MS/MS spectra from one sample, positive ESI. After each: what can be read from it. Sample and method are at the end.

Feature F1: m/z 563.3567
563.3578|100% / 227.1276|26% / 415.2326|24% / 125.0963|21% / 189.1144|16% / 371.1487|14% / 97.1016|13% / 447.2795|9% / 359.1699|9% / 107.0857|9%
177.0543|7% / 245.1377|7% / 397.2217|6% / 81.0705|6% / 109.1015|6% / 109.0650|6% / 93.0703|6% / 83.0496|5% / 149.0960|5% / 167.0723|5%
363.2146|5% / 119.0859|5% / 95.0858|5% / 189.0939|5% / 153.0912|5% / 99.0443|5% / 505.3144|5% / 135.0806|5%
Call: Low-mass fragments fit 119.0859 C9H11+, 109.1015 C8H13+, 109.0650 C7H9O+, 107.0857 C8H11+, 99.0443 C5H7O2+, 97.1016 C7H13+, 95.0858 C7H11+, 93.0703 C7H9+, 83.0496 C5H7O+, 81.0705 C6H9+. No formula scored well. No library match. Eluted at 4.3 min.

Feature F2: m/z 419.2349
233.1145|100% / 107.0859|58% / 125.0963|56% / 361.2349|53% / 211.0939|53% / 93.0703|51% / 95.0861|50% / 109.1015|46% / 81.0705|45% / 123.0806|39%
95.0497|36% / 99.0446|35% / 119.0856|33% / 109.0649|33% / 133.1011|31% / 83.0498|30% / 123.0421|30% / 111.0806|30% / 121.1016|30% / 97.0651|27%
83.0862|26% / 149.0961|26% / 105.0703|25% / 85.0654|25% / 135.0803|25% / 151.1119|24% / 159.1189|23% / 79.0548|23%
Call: Low-mass fragments fit 151.1119 C10H15O+, 133.1011 C10H13+, 119.0856 C9H11+, 111.0806 C7H11O+, 109.1015 C8H13+, 109.0649 C7H9O+, 107.0859 C8H11+, 105.0703 C8H9+, 99.0446 C5H7O2+, 97.0651 C6H9O+, 95.0861 C7H11+, 95.0497 C6H7O+, 93.0703 C7H9+, 85.0654 C5H9O+, 83.0862 C6H11+, 83.0498 C5H7O+, 81.0705 C6H9+, 79.0548 C6H7+. No formula scored well. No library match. Eluted at 4.3 min.

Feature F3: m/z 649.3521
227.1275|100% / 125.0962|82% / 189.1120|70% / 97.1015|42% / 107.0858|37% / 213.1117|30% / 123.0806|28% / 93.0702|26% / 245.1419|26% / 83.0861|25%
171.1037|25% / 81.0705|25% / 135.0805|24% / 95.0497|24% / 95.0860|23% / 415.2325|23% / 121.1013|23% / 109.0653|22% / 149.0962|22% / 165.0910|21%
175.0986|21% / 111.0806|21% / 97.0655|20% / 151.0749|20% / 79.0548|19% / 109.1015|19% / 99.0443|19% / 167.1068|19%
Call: Low-mass fragments fit 149.0962 C10H13O+, 111.0806 C7H11O+, 109.1015 C8H13+, 109.0653 C7H9O+, 107.0858 C8H11+, 99.0443 C5H7O2+, 97.1015 C7H13+, 97.0655 C6H9O+, 95.0860 C7H11+, 95.0497 C6H7O+, 93.0702 C7H9+, 83.0861 C6H11+, 81.0705 C6H9+, 79.0548 C6H7+. Formula candidates: C34H53N2O8S+ (score 0.19, explains 100%). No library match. Eluted at 4.4 min.

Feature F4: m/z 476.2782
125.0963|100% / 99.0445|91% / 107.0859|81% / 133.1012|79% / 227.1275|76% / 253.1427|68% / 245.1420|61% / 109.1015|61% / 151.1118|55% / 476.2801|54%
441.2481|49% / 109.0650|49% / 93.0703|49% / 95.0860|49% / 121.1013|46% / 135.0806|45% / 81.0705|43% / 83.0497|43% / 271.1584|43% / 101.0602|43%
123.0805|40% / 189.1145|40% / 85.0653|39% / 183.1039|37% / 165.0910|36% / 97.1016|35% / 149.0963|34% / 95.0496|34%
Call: Low-mass fragments fit 151.1118 C10H15O+, 149.0963 C10H13O+, 133.1012 C10H13+, 109.1015 C8H13+, 109.0650 C7H9O+, 107.0859 C8H11+, 101.0602 C5H9O2+, 99.0445 C5H7O2+, 97.1016 C7H13+, 95.0860 C7H11+, 95.0496 C6H7O+, 93.0703 C7H9+, 85.0653 C5H9O+, 83.0497 C5H7O+, 81.0705 C6H9+. Formula candidates: C30H38NO4+ (score 0.30, explains 91%). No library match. Eluted at 4.4 min.

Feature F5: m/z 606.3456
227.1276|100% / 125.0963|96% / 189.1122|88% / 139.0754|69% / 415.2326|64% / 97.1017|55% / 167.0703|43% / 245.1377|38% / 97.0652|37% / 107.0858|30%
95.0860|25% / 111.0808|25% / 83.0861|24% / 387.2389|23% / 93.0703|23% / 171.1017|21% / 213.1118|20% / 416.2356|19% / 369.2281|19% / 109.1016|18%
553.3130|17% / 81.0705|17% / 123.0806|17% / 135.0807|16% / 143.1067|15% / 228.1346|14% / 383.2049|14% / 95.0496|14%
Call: Tentative composition C29H52NO12+. Eluted at 4.4 min.
Peak formulas, by exact mass: 81.0705: C6H9+; 83.0861: C6H11+; 93.0703: C7H9+; 95.0496: C6H7O+; 95.0860: C7H11+; 97.0652: C6H9O+; 97.1017: C7H13+; 107.0858: C8H11+; 109.1016: C8H13+; 111.0808: C7H11O+; 139.0754: C8H11O2+; 143.1067: C8H15O2+; 167.0703: C9H11O3+; 171.1017: C9H15O3+; 189.1122: C9H17O4+; 213.1118: C11H17O4+; 227.1276: C12H19O4+; 245.1377: C12H21O5+; 369.2281: C20H33O6+; 383.2049: C20H31O7+; 387.2389: C20H35O7+; 415.2326: C21H35O8+ (C8H17NO4 lost)

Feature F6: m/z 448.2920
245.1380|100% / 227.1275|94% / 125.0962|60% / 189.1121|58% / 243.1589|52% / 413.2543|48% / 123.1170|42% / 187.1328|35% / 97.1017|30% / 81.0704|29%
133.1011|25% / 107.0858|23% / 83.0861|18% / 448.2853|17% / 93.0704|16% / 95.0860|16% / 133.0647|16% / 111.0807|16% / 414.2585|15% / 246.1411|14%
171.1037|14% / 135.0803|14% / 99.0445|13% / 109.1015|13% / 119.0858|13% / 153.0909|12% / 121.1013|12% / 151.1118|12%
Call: Tentative composition C22H42NO8+. Eluted at 4.4 min.
Peak formulas, by exact mass: 81.0704: C6H9+; 83.0861: C6H11+; 93.0704: C7H9+; 95.0860: C7H11+; 97.1017: C7H13+; 99.0445: C5H7O2+; 107.0858: C8H11+; 109.1015: C8H13+; 111.0807: C7H11O+; 119.0858: C9H11+; 123.1170: C9H15+; 133.0647: C9H9O+; 133.1011: C10H13+; 151.1118: C10H15O+; 153.0909: C9H13O2+; 171.1037: C12H13N+•; 187.1328: C10H19O3+; 189.1121: C9H17O4+; 227.1275: C12H19O4+; 243.1589: C13H23O4+; 245.1380: C12H21O5+; 413.2543: C22H37O7+ (H2O + NH3 lost)

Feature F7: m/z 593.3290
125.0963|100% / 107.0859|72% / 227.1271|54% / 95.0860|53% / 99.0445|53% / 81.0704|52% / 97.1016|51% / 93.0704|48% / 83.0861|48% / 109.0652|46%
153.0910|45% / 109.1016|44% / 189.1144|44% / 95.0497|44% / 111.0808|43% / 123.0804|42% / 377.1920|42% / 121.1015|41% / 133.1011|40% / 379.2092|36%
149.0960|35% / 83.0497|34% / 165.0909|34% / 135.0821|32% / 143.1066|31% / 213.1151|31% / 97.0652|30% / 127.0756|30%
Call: Low-mass fragments fit 133.1011 C10H13+, 127.0756 C7H11O2+, 111.0808 C7H11O+, 109.1016 C8H13+, 109.0652 C7H9O+, 107.0859 C8H11+, 99.0445 C5H7O2+, 97.1016 C7H13+, 97.0652 C6H9O+, 95.0860 C7H11+, 95.0497 C6H7O+, 93.0704 C7H9+, 83.0861 C6H11+, 83.0497 C5H7O+, 81.0704 C6H9+. Formula candidates: C30H50NaO10+ (score 0.09, explains 95%). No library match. Eluted at 4.4 min.

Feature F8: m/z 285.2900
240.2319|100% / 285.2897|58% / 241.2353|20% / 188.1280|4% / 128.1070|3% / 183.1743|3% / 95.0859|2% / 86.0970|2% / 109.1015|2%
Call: Likely N-[3-(Dimethylamino)propyl]dodecanamide, CCCCCCCCCCCC(=O)NCCCN(C)C or a close isomer (C17H36N2O, [M+H]+). Likely class: Fatty Acyls. Estimated probability 0.90. Eluted at 4.4 min.
Ranked candidates for C17H36N2O [M+H]+: N-[3-(Dimethylamino)propyl]dodecanamide, CCCCCCCCCCCC(=O)NCCCN(C)C 0.90; not listed 0.10
Peak formulas, by exact mass: 240.2319: C15H30NO+ (C2H7N lost); 285.2897: C17H37N2O+ (precursor)

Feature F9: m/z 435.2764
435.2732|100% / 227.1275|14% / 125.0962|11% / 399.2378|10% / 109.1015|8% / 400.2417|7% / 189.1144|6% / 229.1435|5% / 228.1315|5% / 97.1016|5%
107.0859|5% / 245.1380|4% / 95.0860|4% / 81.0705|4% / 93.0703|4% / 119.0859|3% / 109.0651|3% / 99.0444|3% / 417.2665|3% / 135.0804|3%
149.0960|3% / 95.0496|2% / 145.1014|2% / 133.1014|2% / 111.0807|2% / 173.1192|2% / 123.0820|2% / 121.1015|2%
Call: Mass differences fit H2O to 417.2665. Low-mass fragments fit 145.1014 C11H13+, 133.1014 C10H13+, 119.0859 C9H11+, 111.0807 C7H11O+, 109.1015 C8H13+, 109.0651 C7H9O+, 107.0859 C8H11+, 99.0444 C5H7O2+, 97.1016 C7H13+, 95.0860 C7H11+, 95.0496 C6H7O+, 93.0703 C7H9+, 81.0705 C6H9+. No formula scored well. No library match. Eluted at 4.4 min.

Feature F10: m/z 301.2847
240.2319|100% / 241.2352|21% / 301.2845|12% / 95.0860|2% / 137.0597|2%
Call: Likely lauramidopropyl dimethylamine oxide, CCCCCCCCCCCC(=O)NCCC[N+](C)(C)[O-] or a close isomer (C17H36N2O2, [M+H]+). Likely class: Fatty Acyls. Estimated probability 0.76. Eluted at 4.4 min.
Ranked candidates for C17H36N2O2 [M+H]+: lauramidopropyl dimethylamine oxide, CCCCCCCCCCCC(=O)NCCC[N+](C)(C)[O-] 0.76; not listed 0.24
Peak formulas, by exact mass: 240.2319: C15H30NO+ (C2H7NO lost); 301.2845: C17H37N2O2+ (precursor)

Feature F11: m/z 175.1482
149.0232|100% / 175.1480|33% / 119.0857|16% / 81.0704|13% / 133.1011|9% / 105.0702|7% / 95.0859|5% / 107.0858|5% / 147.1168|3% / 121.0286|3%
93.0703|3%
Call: The ion is C13H19+. This ion alone may not settle the call. Some main peaks are unassigned, so the spectrum may be mixed. Eluted at 4.4 min.

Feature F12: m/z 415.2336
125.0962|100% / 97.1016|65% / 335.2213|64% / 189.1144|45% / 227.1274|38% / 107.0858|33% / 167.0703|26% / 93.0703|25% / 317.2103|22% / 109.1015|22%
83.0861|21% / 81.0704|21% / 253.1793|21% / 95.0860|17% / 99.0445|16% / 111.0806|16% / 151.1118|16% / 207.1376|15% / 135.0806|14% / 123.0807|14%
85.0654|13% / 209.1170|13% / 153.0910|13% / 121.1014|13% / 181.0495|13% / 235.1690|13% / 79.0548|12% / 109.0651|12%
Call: Low-mass fragments fit 151.1118 C10H15O+, 111.0806 C7H11O+, 109.1015 C8H13+, 109.0651 C7H9O+, 107.0858 C8H11+, 99.0445 C5H7O2+, 97.1016 C7H13+, 95.0860 C7H11+, 93.0703 C7H9+, 85.0654 C5H9O+, 83.0861 C6H11+, 81.0704 C6H9+, 79.0548 C6H7+. Formula candidates: C21H35O8+ (score 0.48, explains 94%); C22H31N4O4+ (score 0.26, explains 100%). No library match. Eluted at 4.5 min.

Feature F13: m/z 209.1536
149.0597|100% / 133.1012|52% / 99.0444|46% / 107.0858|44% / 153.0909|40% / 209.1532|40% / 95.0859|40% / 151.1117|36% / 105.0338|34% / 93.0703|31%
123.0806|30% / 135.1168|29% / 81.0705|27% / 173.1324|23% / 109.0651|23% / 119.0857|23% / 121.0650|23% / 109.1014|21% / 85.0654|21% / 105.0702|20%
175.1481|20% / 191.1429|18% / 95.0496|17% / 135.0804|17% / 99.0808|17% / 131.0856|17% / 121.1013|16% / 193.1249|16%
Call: Likely formula C13H20O2 ([M+H]+, ion C13H21O2+). Estimated probability 0.84. Eluted at 4.5 min.
Ranked candidates for C13H20O2 [M+H]+: CC(=O)C=CC12OC1(C)CCCC2(C)C 0.05; hydroxy-beta-ionone, CC(=O)C=CC1=C(C)CC(O)CC1(C)C 0.05; not listed 0.90
Peak formulas, by exact mass: 81.0705: C6H9+ (C7H12O2 lost); 85.0654: C5H9O+ (C8H12O lost); 93.0703: C7H9+ (C6H12O2 lost); 95.0496: C6H7O+ (C7H14O lost); 95.0859: C7H11+ (C6H10O2 lost); 99.0444: C5H7O2+ (C8H14 lost); 99.0808: C6H11O+ (C7H10O lost); 105.0338: C7H5O+ (C6H16O lost); 105.0702: C8H9+ (C5H12O2 lost); 107.0858: C8H11+ (C5H10O2 lost); 109.0651: C7H9O+ (C6H12O lost); 109.1014: C8H13+ (C5H8O2 lost); 119.0857: C9H11+ (C4H10O2 lost); 121.0650: C8H9O+ (C5H12O lost); 131.0856: C10H11+ (C3H10O2 lost); 133.1012: C10H13+ (C3H8O2 lost); 135.1168: C10H15+ (C3H6O2 lost); 151.1117: C10H15O+ (C3H6O lost); 153.0909: C9H13O2+ (C4H8 lost); 173.1324: C13H17+ (2 H2O lost); 191.1429: C13H19O+ (H2O lost); 209.1532: C13H21O2+ (precursor)

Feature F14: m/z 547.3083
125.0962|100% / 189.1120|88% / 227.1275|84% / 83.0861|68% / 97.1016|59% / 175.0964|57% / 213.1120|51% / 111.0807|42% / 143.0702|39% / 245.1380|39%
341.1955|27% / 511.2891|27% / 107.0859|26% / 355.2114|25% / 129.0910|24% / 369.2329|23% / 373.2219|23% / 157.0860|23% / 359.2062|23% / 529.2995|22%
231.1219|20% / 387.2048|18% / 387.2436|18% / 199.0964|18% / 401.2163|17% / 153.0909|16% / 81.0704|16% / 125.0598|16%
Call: Tentative composition C27H47O11+. Eluted at 4.5 min.
Peak formulas, by exact mass: 81.0704: C6H9+; 83.0861: C6H11+; 97.1016: C7H13+; 107.0859: C8H11+; 111.0807: C7H11O+; 125.0598: C7H9O2+; 129.0910: C7H13O2+; 143.0702: C7H11O3+; 153.0909: C9H13O2+; 157.0860: C8H13O3+; 175.0964: C8H15O4+; 189.1120: C9H17O4+; 199.0964: C10H15O4+; 213.1120: C11H17O4+; 227.1275: C12H19O4+; 231.1219: C11H19O5+; 245.1380: C12H21O5+; 341.1955: C18H29O6+; 355.2114: C19H31O6+ (C8H16O5 lost); 359.2062: C18H31O7+ (C9H16O4 lost); 373.2219: C19H33O7+ (C8H14O4 lost); 401.2163: C20H33O8+ (C7H14O3 lost); 511.2891: C27H43O9+ (2 H2O lost); 529.2995: C27H45O10+ (H2O lost)

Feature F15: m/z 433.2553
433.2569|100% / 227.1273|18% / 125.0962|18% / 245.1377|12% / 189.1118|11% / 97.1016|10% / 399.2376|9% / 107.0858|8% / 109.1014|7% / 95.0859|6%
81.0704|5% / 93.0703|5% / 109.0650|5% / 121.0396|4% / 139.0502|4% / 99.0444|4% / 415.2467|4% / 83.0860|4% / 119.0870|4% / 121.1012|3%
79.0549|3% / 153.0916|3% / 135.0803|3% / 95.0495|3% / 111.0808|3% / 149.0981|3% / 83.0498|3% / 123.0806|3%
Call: Mass differences fit H2O to 415.2467. Low-mass fragments fit 153.0916 C9H13O2+, 139.0502 C6H7N2O2+, 111.0808 C7H11O+, 109.1014 C8H13+, 109.0650 C7H9O+, 107.0858 C8H11+, 99.0444 C5H7O2+, 97.1016 C7H13+, 95.0859 C7H11+, 95.0495 C6H7O+, 93.0703 C7H9+, 83.0860 C6H11+, 83.0498 C5H7O+, 81.0704 C6H9+, 79.0549 C6H7+. Formula candidates: C21H33N6O4+ (score 0.36, explains 90%); C20H37N2O8+ (score 0.25, explains 87%). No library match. Eluted at 4.5 min.

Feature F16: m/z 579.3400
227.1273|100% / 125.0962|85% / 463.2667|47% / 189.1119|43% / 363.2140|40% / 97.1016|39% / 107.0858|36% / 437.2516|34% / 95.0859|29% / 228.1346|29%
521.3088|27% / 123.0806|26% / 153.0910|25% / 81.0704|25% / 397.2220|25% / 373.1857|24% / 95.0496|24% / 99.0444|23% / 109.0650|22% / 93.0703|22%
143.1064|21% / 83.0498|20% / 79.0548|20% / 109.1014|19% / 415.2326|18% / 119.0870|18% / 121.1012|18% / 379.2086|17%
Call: Low-mass fragments fit 109.1014 C8H13+, 109.0650 C7H9O+, 107.0858 C8H11+, 99.0444 C5H7O2+, 97.1016 C7H13+, 95.0859 C7H11+, 95.0496 C6H7O+, 93.0703 C7H9+, 83.0498 C5H7O+, 81.0704 C6H9+, 79.0548 C6H7+. No formula scored well. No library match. Eluted at 4.5 min.

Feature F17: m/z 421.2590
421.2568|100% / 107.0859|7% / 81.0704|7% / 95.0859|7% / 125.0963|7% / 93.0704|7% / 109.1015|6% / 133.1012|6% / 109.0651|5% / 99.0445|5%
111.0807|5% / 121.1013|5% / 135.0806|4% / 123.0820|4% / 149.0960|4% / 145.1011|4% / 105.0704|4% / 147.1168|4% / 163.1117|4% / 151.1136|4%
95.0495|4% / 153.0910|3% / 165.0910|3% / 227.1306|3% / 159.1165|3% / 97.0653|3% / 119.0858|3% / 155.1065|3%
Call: Tentative composition C24H37O6+. A better scan would help confirm this. Estimated probability 0.88. Eluted at 4.5 min.
Peak formulas, by exact mass: 81.0704: C6H9+; 93.0704: C7H9+; 95.0495: C6H7O+; 95.0859: C7H11+; 97.0653: C6H9O+; 99.0445: C5H7O2+; 105.0704: C8H9+; 107.0859: C8H11+; 109.0651: C7H9O+; 109.1015: C8H13+; 111.0807: C7H11O+; 119.0858: C9H11+; 133.1012: C10H13+; 145.1011: C11H13+; 147.1168: C11H15+; 149.0960: C10H13O+; 153.0910: C9H13O2+; 155.1065: C9H15O2+; 159.1165: C12H15+; 163.1117: C11H15O+; 165.0910: C10H13O2+; 421.2568: C24H37O6+ (precursor)

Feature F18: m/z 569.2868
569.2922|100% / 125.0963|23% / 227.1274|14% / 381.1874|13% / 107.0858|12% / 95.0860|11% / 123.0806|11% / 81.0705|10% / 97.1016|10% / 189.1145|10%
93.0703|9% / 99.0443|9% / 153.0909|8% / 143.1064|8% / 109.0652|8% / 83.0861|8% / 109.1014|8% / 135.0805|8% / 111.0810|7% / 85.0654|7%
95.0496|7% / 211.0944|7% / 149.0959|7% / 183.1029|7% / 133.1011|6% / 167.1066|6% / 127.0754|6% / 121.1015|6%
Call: Low-mass fragments fit 133.1011 C10H13+, 127.0754 C7H11O2+, 111.0810 C7H11O+, 109.1014 C8H13+, 109.0652 C7H9O+, 107.0858 C8H11+, 99.0443 C5H7O2+, 97.1016 C7H13+, 95.0860 C7H11+, 95.0496 C6H7O+, 93.0703 C7H9+, 85.0654 C5H9O+, 83.0861 C6H11+, 81.0705 C6H9+. No formula scored well. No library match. Eluted at 4.5 min.

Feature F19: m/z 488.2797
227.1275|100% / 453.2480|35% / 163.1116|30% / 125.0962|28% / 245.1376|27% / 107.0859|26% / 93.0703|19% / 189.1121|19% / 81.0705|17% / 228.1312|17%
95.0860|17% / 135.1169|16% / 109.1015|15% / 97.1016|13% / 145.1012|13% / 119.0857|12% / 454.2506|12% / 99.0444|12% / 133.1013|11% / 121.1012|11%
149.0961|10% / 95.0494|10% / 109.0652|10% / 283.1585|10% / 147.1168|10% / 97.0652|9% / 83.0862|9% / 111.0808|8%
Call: Low-mass fragments fit 149.0961 C10H13O+, 147.1168 C11H15+, 145.1012 C11H13+, 135.1169 C10H15+, 133.1013 C10H13+, 119.0857 C9H11+, 111.0808 C7H11O+, 109.1015 C8H13+, 109.0652 C7H9O+, 107.0859 C8H11+, 99.0444 C5H7O2+, 97.1016 C7H13+, 97.0652 C6H9O+, 95.0860 C7H11+, 95.0494 C6H7O+, 93.0703 C7H9+, 83.0862 C6H11+, 81.0705 C6H9+. No formula scored well. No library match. Eluted at 4.5 min.

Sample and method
Source: Homo sapiens
MS platform: Q Exactive
Preparation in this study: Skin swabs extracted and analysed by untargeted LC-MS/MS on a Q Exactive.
Sample metadata: material: skin swab
Data set: MS Person Group 2
MassIVE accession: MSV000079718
